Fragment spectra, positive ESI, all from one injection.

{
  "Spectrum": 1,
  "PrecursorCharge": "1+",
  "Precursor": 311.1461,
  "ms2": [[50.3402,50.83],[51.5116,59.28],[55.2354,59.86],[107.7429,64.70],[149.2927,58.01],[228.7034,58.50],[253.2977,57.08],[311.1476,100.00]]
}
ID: Ion formula probably C14H24NaO6+. This ion alone may not settle the call. Much of the strong signal is not assigned to this ion. The spectrum may be mixed. Eluted at 0.2 min. Collision energy 30.

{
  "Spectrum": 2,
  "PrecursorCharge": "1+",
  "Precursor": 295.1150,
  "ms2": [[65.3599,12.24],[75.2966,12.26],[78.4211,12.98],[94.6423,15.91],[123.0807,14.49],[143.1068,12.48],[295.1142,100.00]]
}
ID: Composition C13H20NaO6+; not identified further. This ion alone may not settle the call. The spectrum may be mixed. Eluted at 0.2 min. Collision energy 30.

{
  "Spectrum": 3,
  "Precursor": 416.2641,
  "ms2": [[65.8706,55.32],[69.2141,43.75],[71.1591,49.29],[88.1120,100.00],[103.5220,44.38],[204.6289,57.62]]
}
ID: Ion formula probably C21H38NO7+. A better scan would help confirm this. Much of the strong signal is not assigned to this ion. The spectrum may be mixed. Eluted at 0.2 min. Collision energy 30.

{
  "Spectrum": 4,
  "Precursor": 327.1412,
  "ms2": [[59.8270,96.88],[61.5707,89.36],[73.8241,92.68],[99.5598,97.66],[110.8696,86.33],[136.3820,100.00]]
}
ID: Ion formula probably C14H24NaO7+. This ion alone may not settle the call. Much of the strong signal is not assigned to this ion. The spectrum may be mixed. Eluted at 0.2 min. Collision energy 30.

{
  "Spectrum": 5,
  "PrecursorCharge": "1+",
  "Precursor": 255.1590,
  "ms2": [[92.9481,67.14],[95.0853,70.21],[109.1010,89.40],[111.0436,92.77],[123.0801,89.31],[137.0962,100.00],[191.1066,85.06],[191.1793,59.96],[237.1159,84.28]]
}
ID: Ion formula probably C14H23O4+. The spectrum may be mixed. Eluted at 0.2 min. Collision energy 30.
Fragment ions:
  95.0853 C7H11+
  109.1010 C8H13+
  111.0436 C6H7O2+
  123.0801 C8H11O+
  137.0962 C9H13O+
  191.1066 C12H15O2+

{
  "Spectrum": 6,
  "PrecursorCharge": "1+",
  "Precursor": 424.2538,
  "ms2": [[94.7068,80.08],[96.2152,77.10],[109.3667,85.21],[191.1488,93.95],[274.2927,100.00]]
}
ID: Ion formula probably C19H38NO9+. This ion alone may not settle the call. Much of the strong signal is not assigned to this ion. Eluted at 0.2 min. Collision energy 30.

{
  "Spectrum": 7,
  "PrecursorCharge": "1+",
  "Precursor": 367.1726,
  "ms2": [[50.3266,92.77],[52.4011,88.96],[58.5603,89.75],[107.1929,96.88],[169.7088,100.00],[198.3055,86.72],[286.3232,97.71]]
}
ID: Composition C17H28NaO7+; not identified further. This ion alone may not settle the call. Much of the strong signal is not assigned to this ion. The spectrum may be mixed. Eluted at 0.2 min. Collision energy 30.

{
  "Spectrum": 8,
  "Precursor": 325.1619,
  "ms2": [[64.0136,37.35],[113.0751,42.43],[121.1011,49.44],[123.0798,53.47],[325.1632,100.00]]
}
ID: Ion formula probably C15H26NaO6+. This ion alone may not settle the call. The spectrum may be mixed. Eluted at 0.2 min. Collision energy 30.
Fragment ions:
  121.1011 C9H13+
  123.0798 C8H11O+
  325.1632 precursor

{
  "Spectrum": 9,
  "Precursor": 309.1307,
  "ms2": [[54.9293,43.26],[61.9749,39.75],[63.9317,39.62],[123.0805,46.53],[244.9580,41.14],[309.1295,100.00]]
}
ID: Composition C14H22NaO6+; not identified further. This ion alone may not settle the call. Much of the strong signal is not assigned to this ion. The spectrum may be mixed. Eluted at 0.2 min. Collision energy 30.

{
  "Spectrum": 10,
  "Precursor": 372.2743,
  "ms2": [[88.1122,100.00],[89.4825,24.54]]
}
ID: Composition C20H38NO5+; not identified further. A better scan would help confirm this. The spectrum may be mixed. Eluted at 0.2 min. Collision energy 30.
Fragment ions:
  88.1122 C5H14N+
Ranked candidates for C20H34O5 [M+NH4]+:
  PGD1, CCCCCC(O)C=CC1C(=O)CC(O)C1CCCCCCC(=O)O: 0.23
  alprostadil, CCCCCC(O)C=CC1C(O)CC(=O)C1CCCCCCC(=O)O: 0.03
  not listed: 0.74

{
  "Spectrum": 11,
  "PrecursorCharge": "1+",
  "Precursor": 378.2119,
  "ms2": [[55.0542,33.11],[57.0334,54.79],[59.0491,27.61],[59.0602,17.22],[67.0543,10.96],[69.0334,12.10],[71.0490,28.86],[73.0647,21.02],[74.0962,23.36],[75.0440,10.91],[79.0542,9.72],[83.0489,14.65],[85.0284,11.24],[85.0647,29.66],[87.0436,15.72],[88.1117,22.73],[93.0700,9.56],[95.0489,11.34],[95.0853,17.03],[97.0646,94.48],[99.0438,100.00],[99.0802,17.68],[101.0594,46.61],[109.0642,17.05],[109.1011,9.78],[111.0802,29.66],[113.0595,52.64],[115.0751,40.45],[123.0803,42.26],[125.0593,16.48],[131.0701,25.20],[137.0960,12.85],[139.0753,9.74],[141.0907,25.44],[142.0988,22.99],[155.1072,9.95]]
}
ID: Ion formula probably C17H32NO8+. A better scan would help confirm this. Eluted at 0.2 min. Collision energy 30.
Fragment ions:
  55.0542 C4H7+
  57.0334 C3H5O+
  59.0491 C3H7O+
  67.0543 C5H7+
  69.0334 C4H5O+
  71.0490 C4H7O+
  73.0647 C4H9O+
  75.0440 C3H7O2+
  79.0542 C6H7+
  83.0489 C5H7O+
  85.0284 C4H5O2+
  85.0647 C5H9O+
  87.0436 C4H7O2+
  93.0700 C7H9+
  95.0489 C6H7O+
  95.0853 C7H11+
  97.0646 C6H9O+
  99.0438 C5H7O2+
  99.0802 C6H11O+
  101.0594 C5H9O2+
  109.0642 C7H9O+
  109.1011 C8H13+
  111.0802 C7H11O+
  113.0595 C6H9O2+
  115.0751 C6H11O2+
  123.0803 C8H11O+
  125.0593 C7H9O2+
  131.0701 C6H11O3+
  137.0960 C9H13O+
  139.0753 C8H11O2+
  141.0907 C8H13O2+
  155.1072 C9H15O2+

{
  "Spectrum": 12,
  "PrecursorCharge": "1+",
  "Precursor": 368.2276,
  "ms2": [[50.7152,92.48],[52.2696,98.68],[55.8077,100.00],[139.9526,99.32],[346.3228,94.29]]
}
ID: Ion formula probably C16H34NO8+. This ion alone may not settle the call. Much of the strong signal is not assigned to this ion. Eluted at 0.2 min. Collision energy 30.

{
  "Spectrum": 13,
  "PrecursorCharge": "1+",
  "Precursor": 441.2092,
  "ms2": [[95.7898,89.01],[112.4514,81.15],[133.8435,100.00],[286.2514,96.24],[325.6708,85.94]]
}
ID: Composition C20H34NaO9+; not identified further. This ion alone may not settle the call. Much of the strong signal is not assigned to this ion. The spectrum may be mixed. Eluted at 0.2 min. Collision energy 30.

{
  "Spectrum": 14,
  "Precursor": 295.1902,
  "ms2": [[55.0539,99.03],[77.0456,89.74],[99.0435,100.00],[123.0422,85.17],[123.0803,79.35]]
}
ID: Ion formula probably C17H27O4+. The spectrum may be mixed. Eluted at 0.2 min. Collision energy 30.
Fragment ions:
  55.0539 C4H7+
  99.0435 C5H7O2+
  123.0803 C8H11O+

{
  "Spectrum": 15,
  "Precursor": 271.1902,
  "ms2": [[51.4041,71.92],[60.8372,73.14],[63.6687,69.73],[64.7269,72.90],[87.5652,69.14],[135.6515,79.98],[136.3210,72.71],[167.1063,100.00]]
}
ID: Composition C15H27O4+; not identified further. A better scan would help confirm this. Much of the strong signal is not assigned to this ion. The spectrum may be mixed. Eluted at 0.2 min. Collision energy 30.

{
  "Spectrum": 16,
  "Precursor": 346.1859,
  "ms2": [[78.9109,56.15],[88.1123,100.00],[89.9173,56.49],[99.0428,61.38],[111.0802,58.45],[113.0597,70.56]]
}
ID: Ion formula probably C16H28NO7+. The spectrum may be mixed. Eluted at 0.2 min. Collision energy 30.
Fragment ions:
  111.0802 C7H11O+
  113.0597 C6H9O2+

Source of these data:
Sample origin: Caenorhabditis elegans
MS platform: Thermo Orbitrap ID-X Tribrid
Run details: medium: NGM plates with OP50, 51 mM NaCl; material: whole worms (day 1 adults); genotype: wild type; time: day 1 adult; method: positive mode lipidomics, C18; sample source: C.Elegans tissue
Data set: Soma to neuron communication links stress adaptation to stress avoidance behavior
